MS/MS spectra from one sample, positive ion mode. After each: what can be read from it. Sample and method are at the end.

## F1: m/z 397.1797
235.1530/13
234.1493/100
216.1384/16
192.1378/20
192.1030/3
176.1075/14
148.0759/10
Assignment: Tentative composition C19H29N2O5S+. (p = 0.56). RT 3.6 min.
Peak formulas, by exact mass: 234.1493 = C14H20NO2+; 216.1384 = C14H18NO+; 192.1378 = C12H18NO+; 176.1075 = C11H14NO+; 148.0759 = C9H10NO+

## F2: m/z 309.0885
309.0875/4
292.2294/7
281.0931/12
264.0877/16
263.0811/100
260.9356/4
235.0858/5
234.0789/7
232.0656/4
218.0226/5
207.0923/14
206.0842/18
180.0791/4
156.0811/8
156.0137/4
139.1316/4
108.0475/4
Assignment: Likely Flazin, O=C(O)c1cc2c([nH]c3ccccc32)c(-c2ccc(CO)o2)n1 (C17H12N2O4, [M+H]+). (p = 0.80). RT 4.1 min.
Ranked candidates for C17H12N2O4 [M+H]+: Flazin, O=C(O)c1cc2c([nH]c3ccccc32)c(-c2ccc(CO)o2)n1, p=80%; other, p=20%
Peak formulas, by exact mass: 309.0875 = precursor; 281.0931 = C16H13N2O3+ (loss of CO); 263.0811 = C16H11N2O2+ (loss of CH2O2); 207.0923 = C14H11N2+; 206.0842 = C14H10N2+•; 156.0811 = C11H10N+

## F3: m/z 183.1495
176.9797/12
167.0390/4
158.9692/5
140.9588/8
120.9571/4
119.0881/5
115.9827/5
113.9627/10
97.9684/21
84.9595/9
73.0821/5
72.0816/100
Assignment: Tentative composition C10H19N2O+. (p = 0.84). RT 3.6 min.
Peak formulas, by exact mass: 72.0816 = C4H10N+

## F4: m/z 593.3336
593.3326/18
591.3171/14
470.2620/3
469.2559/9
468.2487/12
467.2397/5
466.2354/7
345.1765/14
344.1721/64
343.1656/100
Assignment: Ion C33H45N4O6+, likely [M+H]+ of C33H44N4O6; structure open. Class: Tetrapyrroles and derivatives. (p = 0.88). RT 4.1 min.
Ranked candidates for C33H44N4O6 [M+H]+: CCC1=C(C)C(=O)NC1CC1=NC(=Cc2[nH]c(CC3NC(=O)C(CC)C3C)c(C)c2CCC(=O)O)C(CCC(=O)O)=C1C (in silico), p=12%; CCC=C(C)C(Cc1[nH]c(C=C2N=C(CC3NC(=O)C(C)=C3CC)C(C)=C2CCC(=O)O)c(CCC(=O)O)c1C)NC=O, p=4%; other, p=84%
Peak formulas, by exact mass: 593.3326 = precursor; 468.2487 = C26H34N3O5+; 466.2354 = C26H32N3O5+; 343.1656 = C19H23N2O4+

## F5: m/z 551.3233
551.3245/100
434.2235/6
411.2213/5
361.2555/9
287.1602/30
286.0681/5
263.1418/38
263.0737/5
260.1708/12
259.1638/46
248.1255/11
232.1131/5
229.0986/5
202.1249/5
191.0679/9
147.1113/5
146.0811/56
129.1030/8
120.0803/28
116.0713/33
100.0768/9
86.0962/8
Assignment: Tentative composition C31H43N4O5+. A better scan would help confirm this. (p = 0.80). RT 3.5 min.
Peak formulas, by exact mass: 551.3245 = precursor; 434.2235 = C29H28N3O+; 287.1602 = C13H23N2O5+; 263.1418 = C17H17N3+•; 248.1255 = C9H18N3O5+; 232.1131 = C17H14N+; 146.0811 = C6H12NO3+; 129.1030 = C6H13N2O+; 120.0803 = C8H10N+; 116.0713 = C5H10NO2+; 100.0768 = C5H10NO+; 86.0962 = C5H12N+

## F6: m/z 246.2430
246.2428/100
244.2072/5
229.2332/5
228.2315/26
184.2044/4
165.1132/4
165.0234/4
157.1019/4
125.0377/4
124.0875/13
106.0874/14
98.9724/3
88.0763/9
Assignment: Composition C14H32NO2+; not identified further. A better scan would help confirm this. RT 4.5 min.

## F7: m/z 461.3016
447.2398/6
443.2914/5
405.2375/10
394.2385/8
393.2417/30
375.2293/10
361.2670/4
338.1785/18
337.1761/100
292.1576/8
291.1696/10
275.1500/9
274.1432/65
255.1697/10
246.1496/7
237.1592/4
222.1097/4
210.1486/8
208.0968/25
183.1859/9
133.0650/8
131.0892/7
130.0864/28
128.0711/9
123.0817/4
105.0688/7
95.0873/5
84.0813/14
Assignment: Ion C26H41N2O5+, likely [M+H]+ of C26H40N2O5; structure open. (p = 0.85). RT 5.0 min.
Peak formulas, by exact mass: 443.2914 = C26H39N2O4+ (loss of H2O); 405.2375 = C22H33N2O5+ (loss of C4H8); 394.2385 = C25H32NO3+ (loss of CH9NO2); 375.2293 = C21H31N2O4+ (loss of C5H10O); 337.1761 = C17H25N2O5+; 274.1432 = C16H20NO3+; 246.1496 = C15H20NO2+; 237.1592 = C13H21N2O2+; 210.1486 = C12H20NO2+; 208.0968 = C11H14NO3+; 183.1859 = C11H23N2+; 133.0650 = C9H9O+; 130.0864 = C6H12NO2+; 128.0711 = C6H10NO2+; 84.0813 = C5H10N+

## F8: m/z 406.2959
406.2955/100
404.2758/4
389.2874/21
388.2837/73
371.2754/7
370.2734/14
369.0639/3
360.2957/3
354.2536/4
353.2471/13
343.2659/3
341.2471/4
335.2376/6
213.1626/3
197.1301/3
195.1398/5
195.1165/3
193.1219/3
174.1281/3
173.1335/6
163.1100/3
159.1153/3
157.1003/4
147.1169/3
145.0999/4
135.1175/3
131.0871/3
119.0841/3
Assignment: Ion C24H40NO4+, likely [M+H]+ of C24H39NO4; structure open. RT 4.1 min.

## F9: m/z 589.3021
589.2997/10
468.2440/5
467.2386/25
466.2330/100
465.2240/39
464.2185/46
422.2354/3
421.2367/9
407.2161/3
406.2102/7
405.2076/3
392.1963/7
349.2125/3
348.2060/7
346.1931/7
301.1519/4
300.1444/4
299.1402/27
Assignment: Ion C33H41N4O6+, likely [M+H]+ of C33H40N4O6; structure open. (p = 0.86). RT 4.6 min.
Ranked candidates for C33H40N4O6 [M+H]+: CC=C1C(=CC2=NC(=Cc3[nH]c(CC4NC(=O)C(CC)=C4C)c(C)c3CCC(=O)O)C(CCC(=O)O)=C2C)NC(=O)C1C (in silico), p=13%; other, p=87%
Peak formulas, by exact mass: 589.2997 = precursor; 466.2330 = C26H32N3O5+; 464.2185 = C26H30N3O5+; 392.1963 = C23H26N3O3+; 299.1402 = C17H19N2O3+

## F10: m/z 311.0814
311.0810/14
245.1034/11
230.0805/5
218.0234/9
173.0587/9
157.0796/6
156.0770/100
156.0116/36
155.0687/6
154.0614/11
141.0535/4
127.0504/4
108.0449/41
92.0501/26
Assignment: Likely Sulfadimethoxine, COc1cc(NS(=O)(=O)c2ccc(N)cc2)nc(OC)n1 (C12H14N4O4S, [M+H]+). (p = 0.79). RT 3.9 min.
Ranked candidates for C12H14N4O4S [M+H]+: Sulfadimethoxine, COc1cc(NS(=O)(=O)c2ccc(N)cc2)nc(OC)n1, p=79%; sulphamoprine, COc1cc(OC)nc(NS(=O)(=O)c2ccc(N)cc2)n1, p=9%; Sulfadoxine, COc1ncnc(NS(=O)(=O)c2ccc(N)cc2)c1OC, p=5%; other, p=7%
Peak formulas, by exact mass: 311.0810 = precursor; 245.1034 = C12H13N4O2+ (loss of H2O2S); 218.0234 = C6H8N3O4S+ (loss of C6H7N); 156.0770 = C6H10N3O2+; 156.0116 = C6H6NO2S+; 154.0614 = C6H8N3O2+; 127.0504 = C5H7N2O2+; 108.0449 = C6H6NO+; 92.0501 = C6H6N+

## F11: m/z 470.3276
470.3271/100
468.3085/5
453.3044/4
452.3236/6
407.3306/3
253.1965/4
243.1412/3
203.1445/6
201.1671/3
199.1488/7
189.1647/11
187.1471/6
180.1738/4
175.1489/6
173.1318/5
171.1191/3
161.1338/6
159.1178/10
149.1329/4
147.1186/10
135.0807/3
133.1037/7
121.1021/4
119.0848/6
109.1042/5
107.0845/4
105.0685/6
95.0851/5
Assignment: Tentative composition C29H44NO4+. RT 4.6 min.

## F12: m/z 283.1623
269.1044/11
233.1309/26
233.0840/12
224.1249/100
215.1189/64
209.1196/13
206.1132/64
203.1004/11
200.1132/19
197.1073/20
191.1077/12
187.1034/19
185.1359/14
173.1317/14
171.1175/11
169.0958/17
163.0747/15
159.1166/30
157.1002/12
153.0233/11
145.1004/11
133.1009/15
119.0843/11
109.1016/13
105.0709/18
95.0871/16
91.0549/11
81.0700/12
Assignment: Small ions: 109.1016 C8H13+, 81.0700 C6H9+. RT 4.8 min.

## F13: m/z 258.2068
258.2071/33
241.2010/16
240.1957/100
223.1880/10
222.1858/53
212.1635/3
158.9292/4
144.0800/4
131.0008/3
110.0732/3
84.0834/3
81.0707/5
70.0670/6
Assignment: Tentative composition C14H28NO3+. This spectrum alone may not be enough to confirm it. (p = 0.67). RT 3.0 min.
Peak formulas, by exact mass: 258.2071 = precursor; 240.1957 = C14H26NO2+ (loss of H2O); 222.1858 = C14H24NO+ (loss of 2 H2O); 81.0707 = C6H9+

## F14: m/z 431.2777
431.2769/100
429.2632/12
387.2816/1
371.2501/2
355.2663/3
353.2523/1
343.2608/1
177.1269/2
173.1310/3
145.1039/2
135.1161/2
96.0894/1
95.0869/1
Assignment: Composition C24H40NaO5+; not identified further. RT 4.9 min.

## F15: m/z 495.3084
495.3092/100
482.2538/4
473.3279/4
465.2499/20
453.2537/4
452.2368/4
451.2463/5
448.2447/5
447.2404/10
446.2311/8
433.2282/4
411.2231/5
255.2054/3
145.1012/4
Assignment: Tentative composition C29H44NaO5+. A better scan would help confirm this. RT 5.2 min.

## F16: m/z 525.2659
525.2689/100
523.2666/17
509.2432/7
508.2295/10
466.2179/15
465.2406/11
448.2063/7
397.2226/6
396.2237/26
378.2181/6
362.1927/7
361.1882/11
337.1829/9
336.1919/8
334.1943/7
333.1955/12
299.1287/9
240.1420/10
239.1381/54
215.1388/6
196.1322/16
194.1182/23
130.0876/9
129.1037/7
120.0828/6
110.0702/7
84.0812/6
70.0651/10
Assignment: Neutral losses: C5H7NO3 to 396.2237. Small ions: 84.0812 C5H10N+, 70.0651 C4H8N+. Possible markers: 70.0651 (proline immonium). RT 3.4 min.

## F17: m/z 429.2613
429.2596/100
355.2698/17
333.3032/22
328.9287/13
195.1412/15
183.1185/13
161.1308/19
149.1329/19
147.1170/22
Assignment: Tentative composition C24H38NaO5+. A better scan would help confirm this. RT 5.2 min.

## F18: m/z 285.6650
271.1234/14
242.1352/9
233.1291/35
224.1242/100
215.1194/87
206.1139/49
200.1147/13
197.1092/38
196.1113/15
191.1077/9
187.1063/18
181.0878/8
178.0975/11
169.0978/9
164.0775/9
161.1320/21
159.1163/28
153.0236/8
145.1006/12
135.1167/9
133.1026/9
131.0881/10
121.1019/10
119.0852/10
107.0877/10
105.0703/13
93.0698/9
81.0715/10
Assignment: Not annotated. RT 4.8 min.

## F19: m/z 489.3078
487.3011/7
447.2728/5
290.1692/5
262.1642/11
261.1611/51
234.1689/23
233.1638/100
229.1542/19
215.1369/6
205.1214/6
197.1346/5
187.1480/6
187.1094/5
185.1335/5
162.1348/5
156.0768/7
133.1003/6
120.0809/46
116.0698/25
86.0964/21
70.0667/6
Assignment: Ion C26H41N4O5+, likely [M+H]+ of C26H40N4O5; structure open. (p = 0.97). RT 4.2 min.
Peak formulas, by exact mass: 261.1611 = C15H21N2O2+; 229.1542 = C11H21N2O3+; 187.1480 = C14H19+; 185.1335 = C14H17+; 156.0768 = C6H10N3O2+; 120.0809 = C8H10N+; 86.0964 = C5H12N+

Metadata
Species: Mus musculus
Instrument: maXis
Genotype: TH-Cre
Material: feces
Treatment: activating DREADD virus with C21
Time: day 5 of C21
Accession: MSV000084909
